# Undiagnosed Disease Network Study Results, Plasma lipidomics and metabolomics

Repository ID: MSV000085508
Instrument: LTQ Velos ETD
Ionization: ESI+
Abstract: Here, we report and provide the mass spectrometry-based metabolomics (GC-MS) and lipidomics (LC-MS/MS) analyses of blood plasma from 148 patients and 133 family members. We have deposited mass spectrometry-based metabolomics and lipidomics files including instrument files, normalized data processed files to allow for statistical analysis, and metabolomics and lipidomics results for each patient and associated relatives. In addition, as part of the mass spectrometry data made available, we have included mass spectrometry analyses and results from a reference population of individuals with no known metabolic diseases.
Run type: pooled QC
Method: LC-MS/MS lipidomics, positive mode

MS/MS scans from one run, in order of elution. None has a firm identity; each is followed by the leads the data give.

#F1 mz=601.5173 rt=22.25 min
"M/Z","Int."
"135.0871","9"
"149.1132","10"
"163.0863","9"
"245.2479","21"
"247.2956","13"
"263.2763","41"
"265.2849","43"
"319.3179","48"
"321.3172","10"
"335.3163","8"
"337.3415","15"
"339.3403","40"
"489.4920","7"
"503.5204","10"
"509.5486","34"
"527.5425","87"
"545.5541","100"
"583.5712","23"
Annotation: Ion formula probably C39H69O4+. A better scan would help confirm this. Some main peaks are unassigned, so the spectrum may be mixed.

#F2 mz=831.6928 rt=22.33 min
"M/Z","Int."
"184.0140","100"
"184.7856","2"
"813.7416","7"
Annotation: Ion C47H96N2O7P+, likely [M+H]+ of C47H95N2O7P; structure open. A better scan would help confirm this.

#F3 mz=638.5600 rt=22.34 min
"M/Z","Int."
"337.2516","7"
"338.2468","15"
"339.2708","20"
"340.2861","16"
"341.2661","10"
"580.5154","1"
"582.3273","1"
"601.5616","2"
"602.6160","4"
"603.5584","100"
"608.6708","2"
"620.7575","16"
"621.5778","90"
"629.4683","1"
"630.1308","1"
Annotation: Likely inorganic or metal-containing ion.

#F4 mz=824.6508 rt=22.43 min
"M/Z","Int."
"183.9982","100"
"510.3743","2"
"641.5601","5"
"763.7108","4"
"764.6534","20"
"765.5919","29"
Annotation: The ion is C48H91NO7P+. A better scan would help confirm this. Some main peaks are unassigned, so the spectrum may be mixed.

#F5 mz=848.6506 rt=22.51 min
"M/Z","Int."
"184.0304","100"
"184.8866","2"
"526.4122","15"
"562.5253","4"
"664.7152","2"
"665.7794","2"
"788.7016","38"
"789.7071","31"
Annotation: Ion formula probably C50H91NO7P+. A better scan would help confirm this.

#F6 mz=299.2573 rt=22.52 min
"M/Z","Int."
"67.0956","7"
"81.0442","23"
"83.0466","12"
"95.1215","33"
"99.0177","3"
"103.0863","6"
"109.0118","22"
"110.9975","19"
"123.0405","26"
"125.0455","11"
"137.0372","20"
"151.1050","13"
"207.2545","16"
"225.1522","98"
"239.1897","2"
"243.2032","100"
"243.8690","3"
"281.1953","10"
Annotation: The ion is C18H35O3+. A better scan would help confirm this. Some main peaks are unassigned, so the spectrum may be mixed.

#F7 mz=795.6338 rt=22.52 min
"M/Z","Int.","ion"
"146.9820","15","C2H5NaO4P+"
"184.0737","3",""
"572.5768","3",""
"590.5891","2",""
"612.5695","100",""
"613.5737","17",""
"736.5619","39","C41H80NNaO6P+ loss of C3H9N"
"737.5654","8",""
"795.6357","3","precursor"
Annotation: Ion C44H89N2NaO6P+, likely [M+Na]+ of C44H89N2O6P; structure open. Class: Sphingolipids.

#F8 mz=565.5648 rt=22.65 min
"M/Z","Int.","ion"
"281.2954","22","C18H37N2+"
"282.2793","98","C18H36NO+"
"299.3059","34","C18H39N2O+"
"309.3266","22","C20H41N2+"
"310.3104","100","C20H40NO+"
"327.3369","33","C20H43N2O+"
"565.5672","2","precursor"
Annotation: [M+H]+ of C36H72N2O2; probably N-[2-(hexadecanoylamino)ethyl]octadecanamide, CCCCCCCCCCCCCCCCCC(=O)NCCNC(=O)CCCCCCCCCCCCCCC or a near isomer. Class: Fatty Acyls.
Ranked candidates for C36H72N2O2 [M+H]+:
  N-[2-(hexadecanoylamino)ethyl]octadecanamide, CCCCCCCCCCCCCCCCCC(=O)NCCNC(=O)CCCCCCCCCCCCCCC 73%
  something else 27%

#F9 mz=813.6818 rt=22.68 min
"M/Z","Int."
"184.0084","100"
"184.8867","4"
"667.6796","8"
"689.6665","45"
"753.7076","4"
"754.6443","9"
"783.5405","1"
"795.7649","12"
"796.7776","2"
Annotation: Ion formula probably C47H94N2O6P+. A better scan would help confirm this.

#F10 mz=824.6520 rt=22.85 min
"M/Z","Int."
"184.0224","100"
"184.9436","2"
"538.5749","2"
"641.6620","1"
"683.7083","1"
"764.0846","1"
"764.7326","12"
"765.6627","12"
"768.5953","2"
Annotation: Ion formula probably C48H91NO7P+. A better scan would help confirm this.

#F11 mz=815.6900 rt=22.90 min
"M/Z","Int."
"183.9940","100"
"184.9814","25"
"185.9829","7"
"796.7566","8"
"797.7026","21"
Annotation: Ion formula probably C47H94N2O6P+. The selected precursor is its M+2 isotope peak.

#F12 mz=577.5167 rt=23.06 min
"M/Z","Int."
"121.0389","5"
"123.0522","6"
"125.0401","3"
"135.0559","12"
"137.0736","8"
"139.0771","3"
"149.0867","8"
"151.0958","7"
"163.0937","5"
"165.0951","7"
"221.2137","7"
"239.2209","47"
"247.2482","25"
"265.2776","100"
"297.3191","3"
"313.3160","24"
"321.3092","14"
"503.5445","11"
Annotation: The ion is C37H69O4+. A better scan would help confirm this. Some main peaks are unassigned, so the spectrum may be mixed.

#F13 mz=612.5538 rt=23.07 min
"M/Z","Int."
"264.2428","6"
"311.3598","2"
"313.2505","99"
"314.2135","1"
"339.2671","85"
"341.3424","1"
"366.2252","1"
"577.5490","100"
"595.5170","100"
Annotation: Ion formula probably C37H74NO5+. A better scan would help confirm this.

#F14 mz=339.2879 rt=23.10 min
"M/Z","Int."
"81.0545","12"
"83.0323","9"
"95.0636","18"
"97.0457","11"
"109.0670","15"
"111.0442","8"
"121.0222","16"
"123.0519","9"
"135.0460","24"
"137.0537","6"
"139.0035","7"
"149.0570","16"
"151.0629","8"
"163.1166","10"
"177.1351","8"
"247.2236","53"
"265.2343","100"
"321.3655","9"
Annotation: The ion is C21H39O3+. A better scan would help confirm this. Some main peaks are unassigned, so the spectrum may be mixed.

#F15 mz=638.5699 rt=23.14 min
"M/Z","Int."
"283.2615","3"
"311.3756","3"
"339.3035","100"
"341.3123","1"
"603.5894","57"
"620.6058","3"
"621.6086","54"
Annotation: Likely inorganic or metal-containing ion.

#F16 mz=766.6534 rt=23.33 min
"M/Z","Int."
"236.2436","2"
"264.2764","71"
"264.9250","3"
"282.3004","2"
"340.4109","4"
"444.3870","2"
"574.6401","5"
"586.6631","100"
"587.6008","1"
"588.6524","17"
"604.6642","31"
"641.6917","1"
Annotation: The ion is C46H88NO7+. A better scan would help confirm this.

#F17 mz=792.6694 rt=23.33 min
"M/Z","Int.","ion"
"184.0736","3",""
"252.2690","12","C17H34N+"
"264.2686","100","C18H34N+"
"265.2723","2",""
"266.2845","1",""
"282.2794","12","C18H36NO+"
"600.6083","1",""
"612.6087","2",""
"614.6236","5","C42H80NO+ loss of C6H10O6"
"630.6190","2",""
Annotation: Likely the lipid HexCer 42:2;O2 (C48H91NO8, [M+H-H2O]+).

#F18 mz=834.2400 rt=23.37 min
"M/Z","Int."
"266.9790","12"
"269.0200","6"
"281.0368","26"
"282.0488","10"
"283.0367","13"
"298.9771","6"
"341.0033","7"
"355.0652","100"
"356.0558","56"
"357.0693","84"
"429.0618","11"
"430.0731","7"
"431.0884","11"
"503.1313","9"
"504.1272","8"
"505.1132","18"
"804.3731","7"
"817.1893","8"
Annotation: Likely siloxane background ion. A better scan would help confirm this.

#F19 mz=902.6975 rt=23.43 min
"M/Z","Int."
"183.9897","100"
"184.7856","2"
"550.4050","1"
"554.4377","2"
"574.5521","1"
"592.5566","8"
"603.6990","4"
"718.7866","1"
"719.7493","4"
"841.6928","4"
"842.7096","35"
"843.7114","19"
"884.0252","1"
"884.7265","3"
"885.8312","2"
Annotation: Ion formula probably C54H97NO7P+. A better scan would help confirm this. Some main peaks are unassigned, so the spectrum may be mixed.

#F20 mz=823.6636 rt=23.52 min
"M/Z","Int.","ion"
"146.9820","17","C2H5NaO4P+"
"600.6085","3",""
"601.6117","1",""
"618.6192","3",""
"640.6010","100",""
"641.6042","38",""
"642.6135","1",""
"764.5939","35","C43H84NNaO6P+ loss of C3H9N"
"765.5968","15",""
"823.6676","2","precursor"
Annotation: Ion C46H93N2NaO6P+, likely [M+Na]+ of C46H93N2O6P; structure open. Class: Sphingolipids.

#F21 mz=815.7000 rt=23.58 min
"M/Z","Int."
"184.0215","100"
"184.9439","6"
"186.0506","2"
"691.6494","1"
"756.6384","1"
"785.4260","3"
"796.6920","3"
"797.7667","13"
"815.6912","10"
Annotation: Ion formula probably C47H96N2O6P+. A better scan would help confirm this. Some main peaks are unassigned, so the spectrum may be mixed.

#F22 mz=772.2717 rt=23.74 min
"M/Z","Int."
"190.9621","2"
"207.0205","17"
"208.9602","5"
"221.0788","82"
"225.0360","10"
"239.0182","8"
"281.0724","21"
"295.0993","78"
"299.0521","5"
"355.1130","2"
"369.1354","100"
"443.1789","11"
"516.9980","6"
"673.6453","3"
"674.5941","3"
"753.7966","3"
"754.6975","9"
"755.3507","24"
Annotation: Likely siloxane background ion. A better scan would help confirm this.

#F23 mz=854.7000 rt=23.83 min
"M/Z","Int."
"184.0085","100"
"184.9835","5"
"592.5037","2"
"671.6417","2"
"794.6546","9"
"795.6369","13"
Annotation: Ion formula probably C50H97NO7P+. A better scan would help confirm this.

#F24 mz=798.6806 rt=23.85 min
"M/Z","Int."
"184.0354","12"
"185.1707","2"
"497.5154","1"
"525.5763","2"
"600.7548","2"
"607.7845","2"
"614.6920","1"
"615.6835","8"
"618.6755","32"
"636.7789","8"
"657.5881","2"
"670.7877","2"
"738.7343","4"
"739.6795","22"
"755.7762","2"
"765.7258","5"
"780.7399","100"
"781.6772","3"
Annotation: Ion formula probably C47H92NO8+. A better scan would help confirm this.

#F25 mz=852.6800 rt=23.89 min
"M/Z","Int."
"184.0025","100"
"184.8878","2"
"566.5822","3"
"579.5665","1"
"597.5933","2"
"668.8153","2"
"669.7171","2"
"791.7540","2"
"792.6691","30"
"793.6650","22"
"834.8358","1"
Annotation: Likely the lipid PC O-42:4 (C50H94NO7P, [M+H]+). A better scan would help confirm this.
